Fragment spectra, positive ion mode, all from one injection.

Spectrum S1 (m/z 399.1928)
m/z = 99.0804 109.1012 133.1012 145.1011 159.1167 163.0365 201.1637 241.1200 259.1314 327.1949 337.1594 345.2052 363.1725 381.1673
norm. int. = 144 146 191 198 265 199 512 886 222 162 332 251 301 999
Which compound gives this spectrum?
Mass differences fit 2 H2O to 363.1725. Fragments with one fitting formula: 159.1167 C12H15+, 145.1011 C11H13+, 133.1012 C10H13+, 109.1012 C8H13+, 99.0804 C6H11O+. Formula: undetermined. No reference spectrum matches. Observed at 3.9 min.

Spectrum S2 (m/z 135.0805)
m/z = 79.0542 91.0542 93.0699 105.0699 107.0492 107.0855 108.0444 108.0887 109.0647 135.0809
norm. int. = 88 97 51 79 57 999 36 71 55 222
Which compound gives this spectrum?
Ion C9H11O+, likely [M+H]+ of C9H10O; structure open. Likely class: Benzene and substituted derivatives. Observed at 5.8 min.
Possible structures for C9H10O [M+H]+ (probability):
3,4-Dimethylbenzaldehyde, Cc1ccc(C=O)cc1C: 15%
2,4-Dimethylbenzaldehyde, Cc1ccc(C=O)c(C)c1: 7%
3,5-Dimethylbenzaldehyde, Cc1cc(C)cc(C=O)c1: 4%
other: 74%
Assigned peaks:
79.0542 C6H7+ (loss of C3H4O)
91.0542 C7H7+ (loss of C2H4O)
93.0699 C7H9+ (loss of C2H2O)
105.0699 C8H9+ (loss of CH2O)
107.0492 C7H7O+ (loss of C2H4)
107.0855 C8H11+ (loss of CO)
109.0647 C7H9O+ (loss of C2H2)
135.0809 C9H11O+ (precursor)

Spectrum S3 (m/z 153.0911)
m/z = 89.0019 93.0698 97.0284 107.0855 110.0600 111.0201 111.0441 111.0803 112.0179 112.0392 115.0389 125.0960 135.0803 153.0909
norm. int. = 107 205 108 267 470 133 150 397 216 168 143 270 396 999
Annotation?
The ion is C9H13O2+. Observed at 6.7 min.
Assigned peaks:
93.0698 C7H9+ (loss of C2H4O2)
97.0284 C5H5O2+ (loss of C4H8)
107.0855 C8H11+ (loss of CH2O2)
111.0441 C6H7O2+ (loss of C3H6)
111.0803 C7H11O+ (loss of C2H2O)
125.0960 C8H13O+ (loss of CO)
135.0803 C9H11O+ (loss of H2O)
153.0909 C9H13O2+ (precursor)

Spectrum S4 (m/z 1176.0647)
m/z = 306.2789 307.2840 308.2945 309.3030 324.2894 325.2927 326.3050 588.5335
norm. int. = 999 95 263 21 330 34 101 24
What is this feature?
Tentative composition C76H139N2O6+. Observed at 11.4 min.
Possible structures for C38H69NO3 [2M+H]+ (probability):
CCCCCC=CCC=CCCCCCCCC(=O)NCCOC(=O)CCCCCCCC=CCCCCCCCC (in silico): 18%
other: 82%
Assigned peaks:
306.2789 C20H36NO+
308.2945 C20H38NO+
324.2894 C20H38NO2+
326.3050 C20H40NO2+

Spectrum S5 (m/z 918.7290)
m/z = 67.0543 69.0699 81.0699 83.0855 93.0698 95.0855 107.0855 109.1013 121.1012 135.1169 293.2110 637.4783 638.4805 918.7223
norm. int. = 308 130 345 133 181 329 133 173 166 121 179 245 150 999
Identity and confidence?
Fragments with one fitting formula: 135.1169 C10H15+, 109.1013 C8H13+, 107.0855 C8H11+, 95.0855 C7H11+, 93.0698 C7H9+, 83.0855 C6H11+, 81.0699 C6H9+, 69.0699 C5H9+, 67.0543 C5H7+. Formula: undetermined. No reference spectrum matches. Observed at 11.9 min.

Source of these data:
Organism: Alternaria
Mass spectrometer: Q Exactive
This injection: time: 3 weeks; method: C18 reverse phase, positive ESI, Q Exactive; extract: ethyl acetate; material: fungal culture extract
Dataset: Chemical and Genetic Fungal Diversity
